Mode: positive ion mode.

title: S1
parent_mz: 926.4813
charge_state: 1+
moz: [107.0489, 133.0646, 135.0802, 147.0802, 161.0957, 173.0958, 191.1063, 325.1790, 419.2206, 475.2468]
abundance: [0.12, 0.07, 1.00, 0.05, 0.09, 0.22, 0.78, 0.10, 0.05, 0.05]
assignment: ["C7H7O+", "C9H9O+", "C9H11O+", "C10H11O+", "C11H13O+", "C12H13O+", "C12H15O2+", "C21H25O3+", "C27H31O4+", "C30H35O5+"]
Assignment: [M+NH4]+ of C57H64O10; best candidate, uncertain: CC(C)(c1ccc(OCC(O)COc2ccc(C(C)(C)c3ccc(OCC4CO4)cc3)cc2)cc1)c1ccc(OCC(O)COc2ccc(C(C)(C)c3ccc(OCC4CO4)cc3)cc2)cc1. Class: Benzene and substituted derivatives. Estimated probability 0.65. It comes off at 500 s.
Structure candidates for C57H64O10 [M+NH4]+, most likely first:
- CC(C)(c1ccc(OCC(O)COc2ccc(C(C)(C)c3ccc(OCC4CO4)cc3)cc2)cc1)c1ccc(OCC(O)COc2ccc(C(C)(C)c3ccc(OCC4CO4)cc3)cc2)cc1: 0.65
- other: 0.35

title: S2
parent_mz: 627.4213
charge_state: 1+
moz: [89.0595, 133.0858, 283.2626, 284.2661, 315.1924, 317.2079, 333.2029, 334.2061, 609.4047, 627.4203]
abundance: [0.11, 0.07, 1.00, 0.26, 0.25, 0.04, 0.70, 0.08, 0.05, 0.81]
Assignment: Small ions: 133.0858 C6H13O3+, 89.0595 C4H9O2+. It comes off at 500 s.

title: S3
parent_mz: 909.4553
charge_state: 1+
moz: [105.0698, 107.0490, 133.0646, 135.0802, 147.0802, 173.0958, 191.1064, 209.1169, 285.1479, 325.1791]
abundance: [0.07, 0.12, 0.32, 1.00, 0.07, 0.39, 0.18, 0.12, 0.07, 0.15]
assignment: ["C8H9+", "C7H7O+", "C9H9O+", "C9H11O+", "C10H11O+", "C12H13O+", "C12H15O2+", "C12H17O3+", "C18H21O3+", "C21H25O3+"]
Assignment: [M+H]+ of C57H64O10; best candidate, uncertain: CC(C)(c1ccc(OCC(O)COc2ccc(C(C)(C)c3ccc(OCC4CO4)cc3)cc2)cc1)c1ccc(OCC(O)COc2ccc(C(C)(C)c3ccc(OCC4CO4)cc3)cc2)cc1. Estimated probability 0.56. It comes off at 501 s.
Structure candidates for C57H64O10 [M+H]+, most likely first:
- CC(C)(c1ccc(OCC(O)COc2ccc(C(C)(C)c3ccc(OCC4CO4)cc3)cc2)cc1)c1ccc(OCC(O)COc2ccc(C(C)(C)c3ccc(OCC4CO4)cc3)cc2)cc1: 0.56
- other: 0.44

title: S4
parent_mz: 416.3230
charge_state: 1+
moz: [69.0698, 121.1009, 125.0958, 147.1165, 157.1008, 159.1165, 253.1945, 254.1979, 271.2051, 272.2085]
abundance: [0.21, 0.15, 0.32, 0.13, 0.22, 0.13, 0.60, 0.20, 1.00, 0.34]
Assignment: Tentatively diosgenin, CC1CCC2(OC1)OC1CC3C4CC=C5CC(O)CCC5(C)C4CCC3(C)C1C2C or a related isomer (C27H42O3, [M+H]+). The selected precursor is its M+1 isotope peak. Estimated probability 0.58. It comes off at 504 s.

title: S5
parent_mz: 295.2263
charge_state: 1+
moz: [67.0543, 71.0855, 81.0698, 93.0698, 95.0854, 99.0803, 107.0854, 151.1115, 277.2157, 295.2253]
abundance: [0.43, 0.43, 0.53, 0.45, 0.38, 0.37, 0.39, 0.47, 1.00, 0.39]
assignment: ["C5H7+", "C5H11+", "C6H9+", "C7H9+", "C7H11+", "C6H11O+", "C8H11+", "C10H15O+", "C18H29O2+", "C18H31O3+ precursor"]
Assignment: Tentatively the lipid FA 18:3;O (C18H30O3, [M+H]+). Estimated probability 0.55. It comes off at 505 s.

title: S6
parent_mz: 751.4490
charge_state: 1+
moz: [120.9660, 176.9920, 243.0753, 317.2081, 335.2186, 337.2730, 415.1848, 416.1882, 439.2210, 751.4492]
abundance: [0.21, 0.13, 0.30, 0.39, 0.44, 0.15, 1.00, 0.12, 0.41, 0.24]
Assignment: Unassigned. It comes off at 505 s.

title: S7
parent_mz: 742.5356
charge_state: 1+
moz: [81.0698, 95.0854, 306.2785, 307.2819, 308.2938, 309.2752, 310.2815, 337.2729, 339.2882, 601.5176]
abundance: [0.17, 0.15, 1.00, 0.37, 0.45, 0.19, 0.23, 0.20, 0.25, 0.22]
assignment: ["C6H9+", "C7H11+", "C20H36NO+", null, "C20H38NO+", null, null, "C21H37O3+", "C21H39O3+", "C39H69O4+"]
Assignment: Tentatively LNAPE 18:1/N-18:2, CCCCCC=CCC=CCCCCCCCC(=O)NCCOP(=O)(O)OCC(O)COC(=O)CCCCCCCC=CCCCCCCCC or a related isomer (C41H76NO8P, [M+H]+). Class: Glycerophospholipids. Estimated probability 0.55. It comes off at 505 s.
Structure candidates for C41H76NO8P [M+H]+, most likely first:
- LNAPE 18:1/N-18:2, CCCCCC=CCC=CCCCCCCCC(=O)NCCOP(=O)(O)OCC(O)COC(=O)CCCCCCCC=CCCCCCCCC: 0.55
- other: 0.45

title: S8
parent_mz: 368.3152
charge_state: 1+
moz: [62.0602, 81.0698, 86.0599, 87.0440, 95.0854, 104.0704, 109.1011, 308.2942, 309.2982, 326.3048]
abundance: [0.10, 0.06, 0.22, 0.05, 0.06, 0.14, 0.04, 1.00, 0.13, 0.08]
assignment: ["C2H8NO+", "C6H9+", "C4H8NO+", "C4H7O2+", "C7H11+", "C4H10NO2+", null, "C20H38NO+", null, "C20H40NO2+"]
Assignment: Tentatively 2-[[(Z)-octadec-9-enoyl]amino]ethyl acetate, CCCCCCCCC=CCCCCCCCC(=O)NCCOC(C)=O or a related isomer (C22H41NO3, [M+H]+). Class: Fatty Acyls. Estimated probability 0.61. It comes off at 505 s.
Structure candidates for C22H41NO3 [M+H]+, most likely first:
- 2-[[(Z)-octadec-9-enoyl]amino]ethyl acetate, CCCCCCCCC=CCCCCCCCC(=O)NCCOC(C)=O: 0.61
- other: 0.39

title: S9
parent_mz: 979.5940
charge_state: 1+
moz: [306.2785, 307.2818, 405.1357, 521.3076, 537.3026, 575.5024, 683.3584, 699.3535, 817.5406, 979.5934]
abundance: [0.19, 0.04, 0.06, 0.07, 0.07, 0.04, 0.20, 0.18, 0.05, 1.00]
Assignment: Precursor loses C6H10O5 to 817.5406. It comes off at 506 s.

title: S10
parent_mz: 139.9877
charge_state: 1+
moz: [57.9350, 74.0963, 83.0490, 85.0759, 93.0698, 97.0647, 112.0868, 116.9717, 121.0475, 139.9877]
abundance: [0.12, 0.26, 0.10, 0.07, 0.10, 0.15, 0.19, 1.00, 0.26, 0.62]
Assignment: Unknown. It comes off at 506 s.

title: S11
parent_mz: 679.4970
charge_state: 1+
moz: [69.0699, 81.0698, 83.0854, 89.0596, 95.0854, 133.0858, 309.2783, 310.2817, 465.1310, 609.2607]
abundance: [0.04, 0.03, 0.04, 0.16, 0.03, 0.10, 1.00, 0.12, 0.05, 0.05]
assignment: [null, null, null, "C4H9O2+", null, "C6H13O3+", "C20H37O2+", null, null, null]
Assignment: Tentatively CCCCCCCCC=CCCCCCCCC(=O)OCCOCCOCCOCCOCCOCCOCCOCCOCCO or a related isomer (C36H70O11, [M+H]+). Class: Fatty Acyls. Estimated probability 0.63. It comes off at 506 s.
Structure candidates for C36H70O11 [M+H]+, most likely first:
- CCCCCCCCC=CCCCCCCCC(=O)OCCOCCOCCOCCOCCOCCOCCOCCOCCO: 0.63
- other: 0.37

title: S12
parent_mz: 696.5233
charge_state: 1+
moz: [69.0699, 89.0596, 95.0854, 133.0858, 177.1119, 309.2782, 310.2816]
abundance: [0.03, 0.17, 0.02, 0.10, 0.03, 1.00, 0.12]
assignment: [null, "C4H9O2+", null, "C6H13O3+", null, "C20H37O2+", null]
Assignment: Tentatively CCCCCCCCC=CCCCCCCCC(=O)OCCOCCOCCOCCOCCOCCOCCOCCOCCO or a related isomer (C36H70O11, [M+NH4]+). Class: Fatty Acyls. Estimated probability 0.65. It comes off at 506 s.
Structure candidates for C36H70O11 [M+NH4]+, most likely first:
- CCCCCCCCC=CCCCCCCCC(=O)OCCOCCOCCOCCOCCOCCOCCOCCOCCO: 0.65
- other: 0.35

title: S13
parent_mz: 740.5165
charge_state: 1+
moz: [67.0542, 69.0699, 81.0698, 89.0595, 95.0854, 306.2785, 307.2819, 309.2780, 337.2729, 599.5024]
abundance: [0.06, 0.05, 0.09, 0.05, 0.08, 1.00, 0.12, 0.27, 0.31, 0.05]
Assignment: Small ions: 95.0854 C7H11+, 89.0595 C4H9O2+, 81.0698 C6H9+, 67.0542 C5H7+. It comes off at 507 s.

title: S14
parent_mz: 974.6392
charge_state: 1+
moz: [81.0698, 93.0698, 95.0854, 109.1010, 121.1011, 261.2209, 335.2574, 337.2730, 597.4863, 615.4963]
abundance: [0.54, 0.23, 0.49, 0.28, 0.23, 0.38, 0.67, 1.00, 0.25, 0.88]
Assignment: Small ions: 109.1010 C8H13+, 95.0854 C7H11+, 93.0698 C7H9+, 81.0698 C6H9+. It comes off at 508 s.

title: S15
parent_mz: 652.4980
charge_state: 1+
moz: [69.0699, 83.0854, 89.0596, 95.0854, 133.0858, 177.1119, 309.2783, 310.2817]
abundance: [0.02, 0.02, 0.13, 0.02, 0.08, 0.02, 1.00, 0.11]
assignment: [null, null, null, null, null, null, "C20H37O2+", null]
Assignment: Tentatively CCCCCCCCC=CCCCCCCCC(=O)OCCOCCOCCOCCOCCOCCOCCOCCO or a related isomer (C34H66O10, [M+NH4]+). Class: Fatty Acyls. Estimated probability 0.59. It comes off at 508 s.
Structure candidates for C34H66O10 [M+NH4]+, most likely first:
- CCCCCCCCC=CCCCCCCCC(=O)OCCOCCOCCOCCOCCOCCOCCOCCO: 0.59
- other: 0.41

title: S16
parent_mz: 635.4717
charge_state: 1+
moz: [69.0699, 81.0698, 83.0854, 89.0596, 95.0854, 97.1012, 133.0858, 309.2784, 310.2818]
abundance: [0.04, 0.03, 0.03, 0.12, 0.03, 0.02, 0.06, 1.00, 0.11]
assignment: [null, null, null, null, null, null, null, "C20H37O2+", null]
Assignment: Tentatively CCCCCCCCC=CCCCCCCCC(=O)OCCOCCOCCOCCOCCOCCOCCOCCO or a related isomer (C34H66O10, [M+H]+). Class: Fatty Acyls. Estimated probability 0.66. It comes off at 508 s.
Structure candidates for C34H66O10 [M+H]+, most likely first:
- CCCCCCCCC=CCCCCCCCC(=O)OCCOCCOCCOCCOCCOCCOCCOCCO: 0.66
- other: 0.34

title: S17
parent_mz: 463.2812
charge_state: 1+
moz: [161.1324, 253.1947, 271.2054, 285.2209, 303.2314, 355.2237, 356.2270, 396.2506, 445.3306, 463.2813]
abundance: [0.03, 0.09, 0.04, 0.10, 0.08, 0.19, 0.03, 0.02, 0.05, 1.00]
assignment: ["C12H17+", "C19H25+", "C19H27O+", "C20H29O+", "C20H31O2+", "C21H32NaO3+", null, null, null, "C28H40NaO4+ precursor"]
Assignment: Likely formula C28H40O4 ([M+Na]+, ion C28H40NaO4+). Estimated probability 0.79. It comes off at 509 s.
Structure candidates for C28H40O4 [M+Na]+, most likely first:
- Jiangxienone, CC(C)C(C)C=CC(C)C1CCC2C(=CC(=O)OC3(C)CCC=CC3=O)C(=O)CCC21C: 0.43
- other: 0.57

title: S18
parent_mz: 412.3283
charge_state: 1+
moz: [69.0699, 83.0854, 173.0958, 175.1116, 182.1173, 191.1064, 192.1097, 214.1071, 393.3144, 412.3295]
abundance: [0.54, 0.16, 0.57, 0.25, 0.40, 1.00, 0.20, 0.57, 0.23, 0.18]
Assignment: Ion formula probably C28H43O2+. The selected precursor is its M+1 isotope peak. Estimated probability 0.56. It comes off at 510 s.

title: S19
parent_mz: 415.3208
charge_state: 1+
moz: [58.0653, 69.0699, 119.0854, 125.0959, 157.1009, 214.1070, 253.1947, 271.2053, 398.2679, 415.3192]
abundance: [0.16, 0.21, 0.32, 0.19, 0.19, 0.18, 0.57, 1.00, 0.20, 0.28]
assignment: [null, "C5H9+", "C9H11+", "C8H13O+", "C12H13+", null, "C19H25+", "C19H27O+", null, "C27H43O3+ precursor"]
Assignment: [M+H]+ of C27H42O3; probably diosgenin, CC1CCC2(OC1)OC1CC3C4CC=C5CC(O)CCC5(C)C4CCC3(C)C1C2C or a near isomer. Estimated probability 0.76. It comes off at 512 s.
Structure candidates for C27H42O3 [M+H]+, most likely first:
- diosgenin, CC1CCC2(OC1)OC1CC3C4CC=C5CC(O)CCC5(C)C4CCC3(C)C1C2C: 0.21
- CC1CCC2(OC1)OC1CC3C4CC(O)C5CC=CCC5(C)C4CCC3(C)C1C2C: 0.07
- Pseudodiosgenin, CC1=C(CCC(C)CO)OC2CC3C4CC=C5CC(O)CCC5(C)C4CCC3(C)C12: 0.04
- other: 0.68

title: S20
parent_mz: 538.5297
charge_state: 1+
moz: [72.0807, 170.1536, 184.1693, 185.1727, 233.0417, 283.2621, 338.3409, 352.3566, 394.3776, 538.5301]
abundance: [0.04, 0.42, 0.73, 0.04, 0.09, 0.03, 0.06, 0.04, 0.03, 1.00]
assignment: ["C4H10N+", "C10H20NO+", "C11H22NO+", null, null, "C18H35O2+", "C22H44NO+", "C23H46NO+", "C24H48N3O+", "C33H68N3O2+ precursor"]
Assignment: Likely formula C33H67N3O2 ([M+H]+, ion C33H68N3O2+). Estimated probability 0.80. It comes off at 512 s.

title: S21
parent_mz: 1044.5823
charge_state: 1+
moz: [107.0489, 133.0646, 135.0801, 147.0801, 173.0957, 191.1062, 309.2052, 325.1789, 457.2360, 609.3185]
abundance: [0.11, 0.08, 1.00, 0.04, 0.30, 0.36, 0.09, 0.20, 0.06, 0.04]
assignment: ["C7H7O+", "C9H9O+", "C9H11O+", "C10H11O+", "C12H13O+", "C12H15O2+", "C18H29O4+", "C21H25O3+", "C30H33O4+", null]
Assignment: Likely formula C63H78O12 ([M+NH4]+, ion C63H82NO12+). Estimated probability 0.77. It comes off at 513 s.

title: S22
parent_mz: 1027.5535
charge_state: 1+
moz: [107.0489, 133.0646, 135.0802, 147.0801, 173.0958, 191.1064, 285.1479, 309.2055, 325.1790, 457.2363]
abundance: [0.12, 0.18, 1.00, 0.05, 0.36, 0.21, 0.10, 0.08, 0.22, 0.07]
assignment: ["C7H7O+", "C9H9O+", "C9H11O+", "C10H11O+", "C12H13O+", "C12H15O2+", "C18H21O3+", "C18H29O4+", "C21H25O3+", "C30H33O4+"]
Assignment: Ion formula probably C63H79O12+. Estimated probability 0.52. It comes off at 513 s.

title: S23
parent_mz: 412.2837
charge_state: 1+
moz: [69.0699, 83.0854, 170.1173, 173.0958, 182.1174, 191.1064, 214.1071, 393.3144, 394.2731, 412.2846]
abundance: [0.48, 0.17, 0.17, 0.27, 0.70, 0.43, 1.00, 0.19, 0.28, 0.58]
assignment: ["C5H9+", "C6H11+", "C9H16NO2+", "C12H13O+", "C10H16NO2+", "C12H15O2+", null, null, "C26H36NO2+", "C26H38NO3+ precursor"]
Assignment: Likely formula C26H37NO3 ([M+H]+, ion C26H38NO3+). Estimated probability 0.80. It comes off at 514 s.

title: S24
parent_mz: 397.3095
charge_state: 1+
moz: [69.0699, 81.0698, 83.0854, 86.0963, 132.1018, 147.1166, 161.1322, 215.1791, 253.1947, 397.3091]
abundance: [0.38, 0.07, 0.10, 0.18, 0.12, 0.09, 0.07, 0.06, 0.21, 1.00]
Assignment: Small ions: 161.1322 C12H17+, 147.1166 C11H15+, 132.1018 C6H14NO2+, 86.0963 C5H12N+, 83.0854 C6H11+, 81.0698 C6H9+, 69.0699 C5H9+. Possible markers: 86.0963 (leucine or isoleucine immonium). It comes off at 514 s.

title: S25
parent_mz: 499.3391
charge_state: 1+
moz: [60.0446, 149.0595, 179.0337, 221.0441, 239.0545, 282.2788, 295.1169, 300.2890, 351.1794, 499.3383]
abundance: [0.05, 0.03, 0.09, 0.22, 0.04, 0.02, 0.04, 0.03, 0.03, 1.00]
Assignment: Ion formula probably C29H48NaO5+. This scan alone may not settle the call. It comes off at 514 s.

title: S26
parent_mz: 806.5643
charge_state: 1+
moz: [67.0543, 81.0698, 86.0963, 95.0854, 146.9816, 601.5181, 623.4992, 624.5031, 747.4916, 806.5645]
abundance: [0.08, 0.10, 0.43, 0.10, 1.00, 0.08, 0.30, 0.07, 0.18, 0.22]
assignment: ["C5H7+", "C6H9+", "C5H12N+", "C7H11+", "C2H5NaO4P+", "C39H69O4+", null, null, "C41H73NaO8P+", "C44H82NNaO8P+ precursor"]
Assignment: Likely formula C44H82NO8P ([M+Na]+, ion C44H82NNaO8P+). Class: Glycerophospholipids. Estimated probability 0.84. It comes off at 518 s.

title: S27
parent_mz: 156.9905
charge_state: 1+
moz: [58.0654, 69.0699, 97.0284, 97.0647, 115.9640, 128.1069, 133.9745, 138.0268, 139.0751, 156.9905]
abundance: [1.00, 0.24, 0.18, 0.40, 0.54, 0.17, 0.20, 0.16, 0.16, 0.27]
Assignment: No annotation. It comes off at 519 s.

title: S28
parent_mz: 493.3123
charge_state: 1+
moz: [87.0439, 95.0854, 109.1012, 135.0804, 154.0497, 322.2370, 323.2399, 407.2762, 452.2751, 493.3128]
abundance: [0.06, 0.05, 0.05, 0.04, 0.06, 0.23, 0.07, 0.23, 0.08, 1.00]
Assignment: Small ions: 154.0497 C7H8NO3+, 135.0804 C9H11O+, 109.1012 C8H13+, 95.0854 C7H11+, 87.0439 C4H7O2+. It comes off at 520 s.

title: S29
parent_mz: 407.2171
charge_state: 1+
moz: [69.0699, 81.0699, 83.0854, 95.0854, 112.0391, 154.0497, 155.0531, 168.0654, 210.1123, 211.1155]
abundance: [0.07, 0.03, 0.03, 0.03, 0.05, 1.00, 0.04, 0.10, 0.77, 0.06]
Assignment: Candidate ion formulas, none certain: C21H31N2O6+ (83% of fragment height). Under C21H31N2O6+: main product ions: 210.1123 C11H16NO3+, 168.0654 C8H10NO3+, 154.0497 C7H8NO3+, 112.0391 C5H6NO2+, 69.0699 C5H9+. It comes off at 521 s.

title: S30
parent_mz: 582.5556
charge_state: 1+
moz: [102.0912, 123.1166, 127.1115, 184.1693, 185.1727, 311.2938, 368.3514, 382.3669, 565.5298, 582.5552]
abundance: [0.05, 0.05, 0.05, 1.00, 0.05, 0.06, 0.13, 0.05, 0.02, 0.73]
assignment: ["C5H12NO+", "C9H15+", "C8H15O+", "C11H22NO+", null, "C20H39O2+", "C23H46NO2+", "C24H48NO2+", null, "C35H72N3O3+ precursor"]
Assignment: Ion formula probably C35H72N3O3+. This scan alone may not settle the call. Estimated probability 0.72. It comes off at 523 s.

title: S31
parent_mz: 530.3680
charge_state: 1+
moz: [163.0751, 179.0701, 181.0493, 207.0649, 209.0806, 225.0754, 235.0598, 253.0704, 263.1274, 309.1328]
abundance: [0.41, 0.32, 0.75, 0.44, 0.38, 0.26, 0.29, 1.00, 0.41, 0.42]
assignment: ["C10H11O2+", "C10H11O3+", "C9H9O4+", "C11H11O4+", "C11H13O4+", "C11H13O5+", "C12H11O5+", "C12H13O6+", "C15H19O4+", null]
Assignment: Likely formula C28H48O8 ([M+NH4]+, ion C28H52NO8+). Estimated probability 0.87. It comes off at 523 s.

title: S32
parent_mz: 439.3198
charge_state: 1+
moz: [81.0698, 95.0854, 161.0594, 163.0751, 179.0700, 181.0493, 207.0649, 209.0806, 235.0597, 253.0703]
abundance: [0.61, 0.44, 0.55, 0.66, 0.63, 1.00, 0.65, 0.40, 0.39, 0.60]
assignment: ["C6H9+", "C7H11+", "C10H9O2+", "C10H11O2+", "C10H11O3+", null, null, null, null, null]
Assignment: The ion is C29H43O3+. This scan alone may not settle the call. Estimated probability 0.96. It comes off at 524 s.

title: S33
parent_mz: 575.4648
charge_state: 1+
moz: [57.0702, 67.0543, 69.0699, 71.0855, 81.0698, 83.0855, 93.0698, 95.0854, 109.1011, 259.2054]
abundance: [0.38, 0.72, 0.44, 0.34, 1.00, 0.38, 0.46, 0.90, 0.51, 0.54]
assignment: ["C4H9+", "C5H7+", "C5H9+", "C5H11+", "C6H9+", "C6H11+", "C7H9+", "C7H11+", "C8H13+", "C18H27O+"]
Assignment: Ion formula probably C36H63O5+. It comes off at 525 s.

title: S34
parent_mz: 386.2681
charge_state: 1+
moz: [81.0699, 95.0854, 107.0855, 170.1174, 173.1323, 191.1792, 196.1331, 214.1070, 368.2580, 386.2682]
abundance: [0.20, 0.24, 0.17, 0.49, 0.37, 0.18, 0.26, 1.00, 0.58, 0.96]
assignment: ["C6H9+", "C7H11+", "C8H11+", "C9H16NO2+", "C13H17+", "C14H23+", "C11H18NO2+", null, "C24H34NO2+", "C24H36NO3+ precursor"]
Assignment: Likely formula C24H35NO3 ([M+H]+, ion C24H36NO3+). Estimated probability 0.89. It comes off at 525 s.

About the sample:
Source: Alternaria
Instrument: Q Exactive
Sample: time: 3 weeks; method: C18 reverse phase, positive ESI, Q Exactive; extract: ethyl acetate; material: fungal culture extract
Study: Chemical and Genetic Fungal Diversity
Tags: LCMS, ALTERNARIA
Accession: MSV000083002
